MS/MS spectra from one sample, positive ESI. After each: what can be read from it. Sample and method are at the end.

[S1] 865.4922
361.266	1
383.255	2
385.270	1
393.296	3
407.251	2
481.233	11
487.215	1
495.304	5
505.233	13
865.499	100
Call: Ion formula probably C48H75NaO10P+. RT = 277 s.
Fragment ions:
393.296 = C22H42NaO4+
865.499 = C48H75NaO10P+ (precursor)

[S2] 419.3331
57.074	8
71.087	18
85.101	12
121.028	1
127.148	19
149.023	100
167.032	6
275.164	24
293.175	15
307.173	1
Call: Fragments with one fitting formula: 127.148 C9H19+, 85.101 C6H13+. RT = 286 s

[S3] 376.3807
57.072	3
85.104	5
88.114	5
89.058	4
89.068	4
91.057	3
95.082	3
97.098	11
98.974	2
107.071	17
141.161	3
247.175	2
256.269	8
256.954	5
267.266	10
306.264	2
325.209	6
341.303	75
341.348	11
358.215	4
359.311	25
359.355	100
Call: Ion formula probably C22H50NO3+. A better scan would help confirm this. RT = 292 s

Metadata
Species: Mus musculus
Treatment: high-fat diet
Time: 24 weeks of age
Strain: C57BL/6
Material: dorsal root ganglia
Data set: Metabolomics Workbench ST000676 - GNPS - Effect of high fat diet and streptozotocin treatment on neuropathy
